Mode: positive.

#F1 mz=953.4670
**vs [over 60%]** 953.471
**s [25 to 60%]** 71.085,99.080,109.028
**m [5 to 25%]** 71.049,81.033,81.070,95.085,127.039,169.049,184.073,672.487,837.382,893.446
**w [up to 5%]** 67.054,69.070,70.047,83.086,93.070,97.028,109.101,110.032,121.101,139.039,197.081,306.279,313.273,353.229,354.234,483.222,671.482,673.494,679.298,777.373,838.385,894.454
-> Mass differences fit C2H4O2 to 893.446. Small ions: 169.049 C8H9O4+, 139.039 C7H7O3+, 127.039 C6H7O3+, 109.101 C8H13+, 109.028 C6H5O2+, 99.080 C6H11O+, 97.028 C5H5O2+, 95.085 C7H11+, 93.070 C7H9+, 83.086 C6H11+, 81.070 C6H9+, 81.033 C5H5O+, 71.085 C5H11+, 71.049 C4H7O+, 69.070 C5H9+, 67.054 C5H7+. RT = 556 s

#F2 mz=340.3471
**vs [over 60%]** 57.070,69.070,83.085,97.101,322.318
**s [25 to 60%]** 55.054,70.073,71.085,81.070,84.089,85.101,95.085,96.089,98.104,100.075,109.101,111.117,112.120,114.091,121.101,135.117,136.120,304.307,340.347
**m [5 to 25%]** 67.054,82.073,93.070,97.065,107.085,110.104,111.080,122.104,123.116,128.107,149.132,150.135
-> Small ions: 135.117 C10H15+, 128.107 C7H14NO+, 123.116 C9H15+, 114.091 C6H12NO+, 111.117 C8H15+, 111.080 C7H11O+, 109.101 C8H13+, 107.085 C8H11+, 100.075 C5H10NO+, 97.101 C7H13+, 97.065 C6H9O+, 95.085 C7H11+, 93.070 C7H9+, 85.101 C6H13+, 83.085 C6H11+, 81.070 C6H9+, 71.085 C5H11+, 69.070 C5H9+, 67.054 C5H7+, 57.070 C4H9+, 55.054 C4H7+. RT = 557 s

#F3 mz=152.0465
**vs [over 60%]** 111.020 [C4H8KO+ loss of C2H3N]
**s [25 to 60%]** 88.004,112.018
**m [5 to 25%]** 78.999,89.002,97.009,100.014,111.044,115.964,133.974,138.980
**w [up to 5%]** 98.007
-> Ion formula probably C6H11KNO+. This ion alone may not settle the call. RT = 560 s

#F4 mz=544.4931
**vs [over 60%]** 60.045 [C2H6NO+],282.279 [C18H36NO+],526.482 [C32H64NO4+ loss of H2O]
**s [25 to 60%]** 264.268 [C18H34N+],300.289 [C18H38NO2+]
**m [5 to 25%]** 56.050 [C3H6N+],57.070 [C4H9+],67.054 [C5H7+],69.070 [C5H9+],81.070 [C6H9+],83.085 [C6H11+],86.060 [C4H8NO+],93.070 [C7H9+],95.085 [C7H11+],97.101 [C7H13+],109.101 [C8H13+],121.101,244.227 [C14H30NO2+],252.268 [C17H34N+],265.250,270.279 [C17H36NO+],283.282,508.471 [C32H62NO3+ loss of 2 H2O],527.485,544.493 [C32H66NO5+ precursor]
**w [up to 5%]** 55.054,71.085,72.044,79.054,90.055 [C3H8NO2+],135.116 [C10H15+],254.284,286.237 [C16H32NO3+],318.299 [C18H40NO3+],490.459 [C32H60NO2+ loss of 3 H2O],509.476
-> Tentatively the lipid Cer 32:0;O4 (C32H65NO5, [M+H]+). RT = 576 s

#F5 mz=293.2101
**vs [over 60%]** 257.080,275.200 [C18H27O2+ loss of H2O]
**s [25 to 60%]** 107.085 [C8H11+],140.034,149.096 [C10H13O+],275.091,293.211 [C18H29O3+ precursor]
**m [5 to 25%]** 55.018 [C3H3O+],55.054 [C4H7+],59.049 [C3H7O+],67.054 [C5H7+],69.070 [C5H9+],79.054 [C6H7+],81.070 [C6H9+],83.085 [C6H11+],91.054 [C7H7+],93.070 [C7H9+],95.049 [C6H7O+],95.085 [C7H11+],97.065 [C6H9O+],97.101 [C7H13+],105.070 [C8H9+],107.049 [C7H7O+],109.101 [C8H13+],119.085 [C9H11+],121.101,125.096 [C8H13O+],133.101 [C10H13+],145.101 [C11H13+],147.117 [C11H15+],154.050,163.111 [C11H15O+],208.097,229.086,257.189 [C18H25O+ loss of 2 H2O],258.084
-> Ion formula C18H29O3+; adduct and structure open. RT = 579 s

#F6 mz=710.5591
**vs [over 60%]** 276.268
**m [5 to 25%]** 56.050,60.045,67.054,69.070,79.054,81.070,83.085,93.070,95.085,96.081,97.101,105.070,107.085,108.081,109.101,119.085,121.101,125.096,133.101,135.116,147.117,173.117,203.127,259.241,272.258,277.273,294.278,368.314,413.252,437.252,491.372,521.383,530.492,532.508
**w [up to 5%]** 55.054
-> Small ions: 173.117 C9H17O3+, 147.117 C11H15+, 135.116 C10H15+, 133.101 C10H13+, 125.096 C8H13O+, 119.085 C9H11+, 109.101 C8H13+, 108.081 C7H10N+, 107.085 C8H11+, 105.070 C8H9+, 97.101 C7H13+, 96.081 C6H10N+, 95.085 C7H11+, 93.070 C7H9+, 83.085 C6H11+, 81.070 C6H9+, 79.054 C6H7+, 69.070 C5H9+, 67.054 C5H7+, 60.045 C2H6NO+, 56.050 C3H6N+. Ranked ion formulas (unconfirmed): C38H82NO6P2+ 0.19. RT = 584 s

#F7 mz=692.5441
**vs [over 60%]** 95.085 [C7H11+],282.279 [C18H36NO+],551.502 [C35H67O4+]
**s [25 to 60%]** 57.070 [C4H9+],67.054 [C5H7+],69.070 [C5H9+],71.085 [C5H11+],81.070 [C6H9+],83.085 [C6H11+],109.101 [C8H13+],123.116 [C9H15+],125.096 [C8H13O+],145.097,337.273 [C21H37O3+],629.479
**m [5 to 25%]** 55.054 [C4H7+],74.096 [C4H12N+],85.101 [C6H13+],86.060 [C4H8NO+],93.070 [C7H9+],97.101 [C7H13+],107.085 [C8H11+],119.085 [C9H11+],121.101,133.101 [C10H13+],135.117 [C10H15+],147.117 [C11H15+],149.132 [C11H17+],275.201 [C18H27O2+],277.214 [C16H30NaO2+],278.176,283.283,293.212 [C18H29O3+],313.274 [C19H37O3+],367.248 [C21H35O5+],552.507
-> Ion formula probably C39H75NNaO7+. This ion alone may not settle the call. RT = 586 s

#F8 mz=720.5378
**vs [over 60%]** 67.054 [C5H7+],109.101 [C8H13+],423.273 [C24H39O6+],491.372 [C30H51O5+],531.403 [C33H55O5+]
**s [25 to 60%]** 81.070 [C6H9+],93.070 [C7H9+],95.085 [C7H11+],149.132 [C11H17+],173.117 [C9H17O3+]
**m [5 to 25%]** 55.054 [C4H7+],69.070 [C5H9+],79.054 [C6H7+],83.085 [C6H11+],91.054 [C7H7+],97.065 [C6H9O+],107.085 [C8H11+],111.080 [C7H11O+],119.085 [C9H11+],121.101,123.116 [C9H15+],133.101 [C10H13+],135.117 [C10H15+],155.106 [C9H15O2+],159.116 [C12H15+],177.127 [C12H17O+],195.138 [C12H19O2+],263.236 [C18H31O+],424.277,492.375,532.407
**w [up to 5%]** 71.049 [C4H7O+],85.065 [C5H9O+],110.104,137.096 [C9H13O+],147.116 [C11H15+]
-> Likely formula C42H70O8 ([M+NH4]+, ion C42H74NO8+). RT = 592 s

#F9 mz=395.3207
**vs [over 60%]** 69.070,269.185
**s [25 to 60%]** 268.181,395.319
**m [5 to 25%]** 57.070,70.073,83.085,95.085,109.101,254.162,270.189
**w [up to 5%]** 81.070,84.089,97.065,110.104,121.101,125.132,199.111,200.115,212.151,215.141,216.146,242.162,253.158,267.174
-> Small ions: 109.101 C8H13+, 95.085 C7H11+, 83.085 C6H11+, 69.070 C5H9+, 57.070 C4H9+. RT = 595 s

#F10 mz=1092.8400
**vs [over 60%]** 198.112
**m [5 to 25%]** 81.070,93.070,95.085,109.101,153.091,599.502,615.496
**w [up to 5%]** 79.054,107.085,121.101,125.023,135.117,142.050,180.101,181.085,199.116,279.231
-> Small ions: 109.101 C8H13+, 95.085 C7H11+, 93.070 C7H9+, 81.070 C6H9+. RT = 605 s

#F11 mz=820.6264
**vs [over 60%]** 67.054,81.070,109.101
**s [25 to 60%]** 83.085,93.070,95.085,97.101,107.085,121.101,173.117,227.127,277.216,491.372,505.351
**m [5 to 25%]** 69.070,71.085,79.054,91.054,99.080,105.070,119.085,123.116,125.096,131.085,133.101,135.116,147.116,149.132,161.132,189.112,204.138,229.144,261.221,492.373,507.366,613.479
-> Small ions: 173.117 C9H17O3+, 161.132 C12H17+, 149.132 C11H17+, 147.116 C11H15+, 135.116 C10H15+, 133.101 C10H13+, 131.085 C10H11+, 125.096 C8H13O+, 123.116 C9H15+, 119.085 C9H11+, 109.101 C8H13+, 107.085 C8H11+, 105.070 C8H9+, 99.080 C6H11O+, 97.101 C7H13+, 95.085 C7H11+, 93.070 C7H9+, 91.054 C7H7+, 83.085 C6H11+, 81.070 C6H9+, 79.054 C6H7+, 71.085 C5H11+, 69.070 C5H9+, 67.054 C5H7+. Often a marker: 91.054 (benzyl or tropylium); isomers are possible. RT = 608 s

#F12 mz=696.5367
**vs [over 60%]** 67.054 [C5H7+],109.101 [C8H13+],423.273 [C24H39O6+]
**s [25 to 60%]** 81.070 [C6H9+],93.070 [C7H9+],149.132 [C11H17+],467.371 [C28H51O5+],507.403 [C31H55O5+]
**m [5 to 25%]** 55.054 [C4H7+],57.070 [C4H9+],69.070 [C5H9+],71.085 [C5H11+],79.054 [C6H7+],83.085 [C6H11+],85.101 [C6H13+],91.054 [C7H7+],95.085 [C7H11+],97.065 [C6H9O+],97.101 [C7H13+],107.085 [C8H11+],108.044,111.080 [C7H11O+],119.085 [C9H11+],121.101,123.116 [C9H15+],133.101 [C10H13+],135.117 [C10H15+],155.106 [C9H15O2+],159.116 [C12H15+],173.117 [C9H17O3+],195.138 [C12H19O2+],424.276,468.377,508.406
**w [up to 5%]** 71.049 [C4H7O+],239.236 [C16H31O+]
-> Ion formula probably C40H74NO8+. RT = 608 s

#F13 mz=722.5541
**vs [over 60%]** 109.101 [C8H13+],423.273 [C24H39O6+],493.387 [C30H53O5+],533.419 [C33H57O5+]
**s [25 to 60%]** 67.054 [C5H7+],81.070 [C6H9+],95.085 [C7H11+],149.132 [C11H17+],163.038 [C9H7O3+]
**m [5 to 25%]** 55.054 [C4H7+],69.070 [C5H9+],79.054 [C6H7+],83.085 [C6H11+],91.054 [C7H7+],93.070 [C7H9+],97.065 [C6H9O+],97.101 [C7H13+],107.085 [C8H11+],111.080 [C7H11O+],119.085 [C9H11+],121.101,135.117 [C10H15+],145.097,155.106 [C9H15O2+],159.116 [C12H15+],173.117 [C9H17O3+],195.138 [C12H19O2+],265.252 [C18H33O+],306.279 [C20H36NO+],424.276,494.391,534.421
**w [up to 5%]** 111.116 [C8H15+],123.116 [C9H15+],133.101 [C10H13+],177.127 [C12H17O+]
-> Ion formula probably C42H76NO8+. RT = 609 s

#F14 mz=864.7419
**vs [over 60%]** 306.278 [C20H36NO+]
**s [25 to 60%]** 62.060 [C2H8NO+]
**m [5 to 25%]** 81.070 [C6H9+],95.085 [C7H11+],307.285,324.289 [C20H38NO2+]
**w [up to 5%]** 109.101
-> Ion formula probably C56H98NO5+. This ion alone may not settle the call. RT = 636 s

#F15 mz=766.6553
**vs [over 60%]** 109.101 [C8H13+],493.388 [C30H53O5+]
**s [25 to 60%]** 67.054 [C5H7+],81.070 [C6H9+],83.085 [C6H11+],95.085 [C7H11+],173.117 [C9H17O3+],467.372 [C28H51O5+],577.517 [C37H69O4+]
**m [5 to 25%]** 55.054 [C4H7+],57.070 [C4H9+],69.070 [C5H9+],71.085 [C5H11+],85.101 [C6H13+],93.070 [C7H9+],97.101 [C7H13+],107.086 [C8H11+],111.080 [C7H11O+],111.117 [C8H15+],119.085 [C9H11+],121.101,123.117 [C9H15+],135.117 [C10H15+],149.132 [C11H17+],155.107 [C9H15O2+],163.039 [C9H7O3+],265.252 [C18H33O+],468.375,477.356,494.390,578.518
**w [up to 5%]** 79.054 [C6H7+],137.096 [C9H13O+],137.132 [C10H17+],247.242 [C18H31+],339.288 [C21H39O3+]
-> Ion formula probably C46H88NO7+. RT = 637 s

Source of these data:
Source: Alternaria
MS platform: Q Exactive
This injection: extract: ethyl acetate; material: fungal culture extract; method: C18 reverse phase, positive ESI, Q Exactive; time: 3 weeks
Title: Chemical and Genetic Fungal Diversity
